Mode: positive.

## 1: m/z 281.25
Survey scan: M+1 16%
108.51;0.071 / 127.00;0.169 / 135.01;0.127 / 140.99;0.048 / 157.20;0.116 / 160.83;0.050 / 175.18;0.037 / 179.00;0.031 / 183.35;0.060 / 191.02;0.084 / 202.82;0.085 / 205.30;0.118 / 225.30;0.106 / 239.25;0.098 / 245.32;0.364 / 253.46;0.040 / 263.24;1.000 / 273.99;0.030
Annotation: Best ion formula, uncertain: C18H33O2+. This spectrum alone may not be enough to confirm it. It comes off at 92.8 min. CE 35.

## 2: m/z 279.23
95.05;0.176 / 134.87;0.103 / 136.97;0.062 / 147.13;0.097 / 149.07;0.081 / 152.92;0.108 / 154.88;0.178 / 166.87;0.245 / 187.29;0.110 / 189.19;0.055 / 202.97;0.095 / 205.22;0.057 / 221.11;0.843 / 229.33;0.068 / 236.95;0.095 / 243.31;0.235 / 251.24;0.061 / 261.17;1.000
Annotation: Best ion formula, uncertain: C18H31O2+. This spectrum alone may not be enough to confirm it. It comes off at 92.1 min. CE 35.

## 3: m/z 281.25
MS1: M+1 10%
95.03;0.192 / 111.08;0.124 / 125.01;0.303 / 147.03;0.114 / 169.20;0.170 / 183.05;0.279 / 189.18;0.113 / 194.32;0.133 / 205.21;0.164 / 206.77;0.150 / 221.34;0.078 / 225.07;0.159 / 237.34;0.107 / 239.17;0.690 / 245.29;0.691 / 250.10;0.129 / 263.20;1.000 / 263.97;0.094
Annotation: Best ion formula, uncertain: C18H33O2+. This spectrum alone may not be enough to confirm it. It comes off at 93.2 min. CE 35.

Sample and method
Instrument: LTQ-FT (Thermo Fisher Scientific)
Sample: blank injection
Study: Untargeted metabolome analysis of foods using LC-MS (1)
